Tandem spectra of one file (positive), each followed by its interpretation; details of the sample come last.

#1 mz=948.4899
strong (>30%): 201.124 [C9H17N2O3+] 173.129 [C8H17N2O2+] 169.097 [C8H13N2O2+] 141.102 [C7H13N2O+] 86.097 [C5H12N+] 70.066 [C4H8N+]
medium (5-30%): 940.085 486.271 443.058 318.183 316.151 282.181 [C14H24N3O3+] 235.108 [C12H15N2O3+] 205.099 [C11H13N2O2+] 188.070 [C11H10NO2+] 158.151 140.068 120.081
What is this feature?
C47H66N9O12+; most likely C47H65N9O12 as [M+H]+. No structure assigned. Confidence 0.86. Eluted at 216 s.

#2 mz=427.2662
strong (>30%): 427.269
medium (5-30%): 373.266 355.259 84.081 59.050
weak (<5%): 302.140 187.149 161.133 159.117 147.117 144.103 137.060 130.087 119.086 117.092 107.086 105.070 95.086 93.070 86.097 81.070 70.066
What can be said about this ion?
Fragments with one fitting formula: 161.133 C12H17+, 159.117 C12H15+, 147.117 C11H15+, 144.103 C7H14NO2+, 130.087 C6H12NO2+, 119.086 C9H11+, 117.092 C6H13O2+, 107.086 C8H11+, 105.070 C8H9+, 95.086 C7H11+, 93.070 C7H9+, 86.097 C5H12N+, 84.081 C5H10N+, 81.070 C6H9+, 70.066 C4H8N+, 59.050 C3H7O+. Eluted at 218 s.

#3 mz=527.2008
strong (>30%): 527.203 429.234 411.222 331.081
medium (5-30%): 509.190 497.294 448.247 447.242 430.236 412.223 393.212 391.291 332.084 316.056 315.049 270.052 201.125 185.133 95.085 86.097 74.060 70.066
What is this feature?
Neutral losses: SO3 to 447.242. Fragments with one fitting formula: 95.085 C7H11+, 86.097 C5H12N+, 74.060 C3H8NO+, 70.066 C4H8N+. Eluted at 225 s.

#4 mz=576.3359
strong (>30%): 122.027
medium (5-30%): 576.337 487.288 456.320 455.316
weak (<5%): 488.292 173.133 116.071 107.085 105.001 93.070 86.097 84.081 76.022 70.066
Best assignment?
Candidate ion formulas, none certain: C32H50NO6S+ (88% of fragment height). Eluted at 231 s.

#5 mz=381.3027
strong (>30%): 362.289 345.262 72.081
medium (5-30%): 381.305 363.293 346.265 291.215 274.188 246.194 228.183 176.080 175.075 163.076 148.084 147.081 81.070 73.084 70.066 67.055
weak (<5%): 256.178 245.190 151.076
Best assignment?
Best ion formula, uncertain: C22H39N2O3+. What was isolated is the M+2 isotope of that ion. Eluted at 237 s.

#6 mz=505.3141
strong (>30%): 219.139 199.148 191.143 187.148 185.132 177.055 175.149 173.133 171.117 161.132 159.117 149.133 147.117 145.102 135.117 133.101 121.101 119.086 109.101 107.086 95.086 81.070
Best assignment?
Fragments with one fitting formula: 173.133 C13H17+, 171.117 C13H15+, 161.132 C12H17+, 159.117 C12H15+, 149.133 C11H17+, 147.117 C11H15+, 145.102 C11H13+, 135.117 C10H15+, 133.101 C10H13+, 121.101 C9H13+, 119.086 C9H11+, 109.101 C8H13+, 107.086 C8H11+, 95.086 C7H11+, 81.070 C6H9+. Eluted at 238 s.

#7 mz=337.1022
strong (>30%): 337.105 [precursor]
medium (5-30%): 296.146 123.117 121.101 [C9H13+] 109.101 [C8H13+] 107.086 [C8H11+] 95.086 [C7H11+] 81.070 [C6H9+]
weak (<5%): 319.226 301.214 279.074 159.117 [C12H15+ (loss of C6H3NaO5)] 151.076 [C9H11O2+ (loss of C9H7NaO3)] 142.027 [C6H6O4+•] 137.060 [C8H9O2+] 135.117 [C10H15+] 133.102 [C10H13+] 101.060 [C5H9O2+] 95.049 [C6H7O+] 70.040 69.070 [C5H9+] 67.055 [C5H7+]
Best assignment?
Best ion formula, uncertain: C18H18NaO5+. Another ion of the same compound would help confirm this. Confidence 0.57. Eluted at 242 s.

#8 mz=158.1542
strong (>30%): 158.154 [precursor] 102.091 [C5H12NO+ (loss of C4H8)]
medium (5-30%): 128.951 125.003 106.992 57.070 [C4H9+ (loss of C5H11NO)]
weak (<5%): 153.956 146.962 135.945 125.961 115.964 112.112 [C7H14N+ (loss of C2H6O)] 112.076 103.095 97.065 97.008 88.969 72.081 [C4H10N+ (loss of C5H10O)] 69.070 56.965 55.935
Best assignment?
C9H20NO+; most likely C9H19NO as [M+H]+. No structure assigned. Confidence 0.87. Eluted at 242 s.
Structure candidates for C9H19NO [M+H]+, most likely first: 3-methyl-N-(2-methylpropyl)butanamide, CC(C)CNC(=O)CC(C)C: 6%; N-(2-methylpropyl)pentanamide, CCCCC(=O)NCC(C)C: 6%; N,N-dibutylformamide, CCCCN(C=O)CCCC: 5%; something else: 83%

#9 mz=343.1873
strong (>30%): 239.147 163.075 [C10H11O2+ (loss of C9H17NaO2)] 133.086 105.034 [C7H5O+] 89.060 81.070 [C6H9+]
medium (5-30%): 243.099 [C13H16NaO3+ (loss of C6H12O)] 240.196 223.170 [C14H23O2+ (loss of C5H5NaO2)] 222.185 155.143 [C10H19O+ (loss of C9H9NaO3)] 143.011 [C7H4NaO2+] 137.133 [C10H17+] 123.117 [C9H15+] 121.101 [C9H13+] 109.101 [C8H13+] 95.086 [C7H11+] 93.070 [C7H9+] 71.086 [C5H11+] 69.070 [C5H9+] 57.070 [C4H9+] 55.055 [C4H7+]
What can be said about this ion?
Best ion formula, uncertain: C19H28NaO4+. Another ion of the same compound would help confirm this. Confidence 0.61. Eluted at 248 s.

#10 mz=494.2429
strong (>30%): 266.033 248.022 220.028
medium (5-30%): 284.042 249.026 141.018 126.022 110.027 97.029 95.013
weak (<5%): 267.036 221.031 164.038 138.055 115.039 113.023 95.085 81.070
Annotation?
Candidate ion formulas, none certain: C22H40NO9S+ (100% of fragment height). Fragments with one fitting formula: 95.013 C5H3O2+. Eluted at 253 s.

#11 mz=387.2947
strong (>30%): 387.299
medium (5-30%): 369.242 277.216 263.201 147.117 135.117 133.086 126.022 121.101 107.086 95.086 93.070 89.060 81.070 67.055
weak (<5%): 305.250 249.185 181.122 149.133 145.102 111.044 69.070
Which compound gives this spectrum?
Fragments with one fitting formula: 149.133 C11H17+, 147.117 C11H15+, 145.102 C11H13+, 135.117 C10H15+, 121.101 C9H13+, 107.086 C8H11+, 95.086 C7H11+, 93.070 C7H9+, 89.060 C4H9O2+, 81.070 C6H9+, 69.070 C5H9+, 67.055 C5H7+. Eluted at 262 s.

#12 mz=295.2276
strong (>30%): 295.226 [precursor] 277.216 [C18H29O2+ (loss of H2O)] 277.180 137.060 [C8H9O2+ (loss of C10H22O)] 135.117 [C10H15+ (loss of C8H16O3)] 123.044 [C7H7O2+ (loss of C11H24O)] 121.101 [C9H13+ (loss of C9H18O3)] 95.086 [C7H11+] 83.086 [C6H11+] 81.070 [C6H9+] 67.055 [C5H7+]
medium (5-30%): 278.219 259.205 [C18H27O+ (loss of 2 H2O)] 151.112 [C10H15O+ (loss of C8H16O2)] 149.133 [C11H17+ (loss of C7H14O3)] 147.117 [C11H15+ (loss of C7H16O3)] 133.101 [C10H13+ (loss of C8H18O3)] 111.080 [C7H11O+ (loss of C11H20O2)] 109.101 [C8H13+ (loss of C10H18O3)] 107.086 [C8H11+ (loss of C10H20O3)] 93.070 [C7H9+] 69.070 [C5H9+]
Identity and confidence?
Best ion formula, uncertain: C18H31O3+. Confidence 0.80. Eluted at 264 s.

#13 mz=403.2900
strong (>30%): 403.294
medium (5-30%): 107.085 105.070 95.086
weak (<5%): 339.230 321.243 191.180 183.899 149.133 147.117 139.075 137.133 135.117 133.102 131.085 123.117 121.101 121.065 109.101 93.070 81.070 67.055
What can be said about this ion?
Fragments with one fitting formula: 149.133 C11H17+, 147.117 C11H15+, 137.133 C10H17+, 135.117 C10H15+, 133.102 C10H13+, 131.085 C10H11+, 123.117 C9H15+, 121.101 C9H13+, 109.101 C8H13+, 107.085 C8H11+, 105.070 C8H9+, 95.086 C7H11+, 93.070 C7H9+, 81.070 C6H9+, 67.055 C5H7+. Eluted at 265 s.

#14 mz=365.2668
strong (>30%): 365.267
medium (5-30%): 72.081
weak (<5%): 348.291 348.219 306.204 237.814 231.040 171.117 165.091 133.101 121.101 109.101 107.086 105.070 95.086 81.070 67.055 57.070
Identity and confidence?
Best ion formula, uncertain: C20H38NaO4+. Another ion of the same compound would help confirm this. Eluted at 274 s.

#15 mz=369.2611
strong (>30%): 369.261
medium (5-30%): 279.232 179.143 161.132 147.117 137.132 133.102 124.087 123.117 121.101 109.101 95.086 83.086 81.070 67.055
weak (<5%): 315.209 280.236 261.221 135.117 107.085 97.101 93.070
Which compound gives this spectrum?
Candidate ion formulas, none certain: C21H37O5+ (89% of fragment height). Fragments with one fitting formula: 161.132 C12H17+, 147.117 C11H15+, 137.132 C10H17+, 135.117 C10H15+, 133.102 C10H13+, 123.117 C9H15+, 121.101 C9H13+, 109.101 C8H13+, 107.085 C8H11+, 97.101 C7H13+, 95.086 C7H11+, 93.070 C7H9+, 83.086 C6H11+, 81.070 C6H9+, 67.055 C5H7+. Eluted at 278 s.

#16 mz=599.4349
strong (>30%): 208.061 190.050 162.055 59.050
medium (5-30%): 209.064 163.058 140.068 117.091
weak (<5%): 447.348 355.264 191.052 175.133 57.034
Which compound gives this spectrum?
Best ion formula, uncertain: C30H63O11+. Much of the strong signal is not assigned to this ion. Eluted at 279 s.

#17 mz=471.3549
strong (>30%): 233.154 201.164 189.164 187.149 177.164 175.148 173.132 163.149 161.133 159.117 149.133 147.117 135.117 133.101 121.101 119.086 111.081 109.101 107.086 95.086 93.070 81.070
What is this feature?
Fragments with one fitting formula: 173.132 C13H17+, 163.149 C12H19+, 161.133 C12H17+, 159.117 C12H15+, 149.133 C11H17+, 147.117 C11H15+, 135.117 C10H15+, 133.101 C10H13+, 121.101 C9H13+, 119.086 C9H11+, 109.101 C8H13+, 107.086 C8H11+, 95.086 C7H11+, 93.070 C7H9+, 81.070 C6H9+. Eluted at 280 s.

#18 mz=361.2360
strong (>30%): 361.236 [precursor]
medium (5-30%): 163.076 [C10H11O2+ (loss of C10H23NaO2)]
weak (<5%): 164.079 149.133 [C11H17+] 135.117 [C10H15+] 132.045 125.096 [C8H13O+] 123.117 [C9H15+] 121.845 111.118 [C8H15+] 109.101 [C8H13+] 107.085 [C8H11+] 105.034 [C7H5O+] 97.101 [C7H13+] 95.086 [C7H11+] 83.085 [C6H11+] 81.070 [C6H9+] 78.112 77.056 57.070 [C4H9+]
What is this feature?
C20H34NaO4+; most likely C20H34O4 as [M+Na]+. No structure assigned. This scan alone may not settle the call. Confidence 0.86. Eluted at 287 s.

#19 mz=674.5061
strong (>30%): 117.091 [C6H13O2+] 59.050 [C3H7O+]
medium (5-30%): 175.133 [C9H19O3+] 57.034 [C3H5O+]
weak (<5%): 233.175 115.076 [C6H11O2+]
What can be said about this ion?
Likely PPG (11), CC(O)COC(C)COC(C)COC(C)COC(C)COC(C)COC(C)COC(C)COC(C)COC(C)COC(C)CO (C33H68O12, [M+NH4]+). Likely class: Organooxygen compounds. Confidence 0.85. Eluted at 292 s.
Structure candidates for C33H68O12 [M+NH4]+, most likely first: PPG (11), CC(O)COC(C)COC(C)COC(C)COC(C)COC(C)COC(C)COC(C)COC(C)COC(C)COC(C)CO: 85%; something else: 15%

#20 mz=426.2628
strong (>30%): 285.242 201.163 [C15H21+] 189.164 [C14H21+] 177.164 [C13H21+] 173.132 [C13H17+] 161.133 [C12H17+] 159.117 [C12H15+] 155.010 151.076 [C9H11O2+] 149.133 [C11H17+] 148.004 147.117 [C11H15+] 145.101 [C11H13+] 135.117 [C10H15+] 133.102 [C10H13+] 121.101 [C9H13+] 119.086 [C9H11+] 109.101 [C8H13+] 107.086 [C8H11+] 98.984 95.086 [C7H11+] 81.070 [C6H9+]
What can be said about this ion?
Best ion formula, uncertain: C26H36NO4+. Confidence 0.55. Eluted at 293 s.

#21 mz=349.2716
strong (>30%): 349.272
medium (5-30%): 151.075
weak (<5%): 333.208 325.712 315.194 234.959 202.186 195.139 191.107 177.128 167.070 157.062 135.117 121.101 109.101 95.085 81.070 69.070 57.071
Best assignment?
Candidate ion formulas, none certain: C22H37O3+ (76% of fragment height). Fragments with one fitting formula: 135.117 C10H15+, 121.101 C9H13+, 109.101 C8H13+, 95.085 C7H11+, 81.070 C6H9+, 69.070 C5H9+. Eluted at 294 s.

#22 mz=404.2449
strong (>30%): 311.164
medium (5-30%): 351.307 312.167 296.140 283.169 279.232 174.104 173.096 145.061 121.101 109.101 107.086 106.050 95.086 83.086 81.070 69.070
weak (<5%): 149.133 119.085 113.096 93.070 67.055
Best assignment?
Fragments with one fitting formula: 121.101 C9H13+, 109.101 C8H13+, 107.086 C8H11+, 106.050 C3H8NO3+, 95.086 C7H11+, 83.086 C6H11+, 81.070 C6H9+, 69.070 C5H9+. Eluted at 297 s.

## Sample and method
Sample origin: Mus musculus
MS platform: QExactive
Preparation in this study: Fecal pellets dried, homogenized, extracted with 50% methanol, resuspended in 50:50 methanol/water. UHPLC Kinetex C18 with water/acetonitrile 0.1% formic acid gradient, Q Exactive, positive mode, data-dependent MS2.
Material: feces
Strain: DBA/2J
Time: 2 weeks
Dataset: Mouse Paroxetine administration
Repository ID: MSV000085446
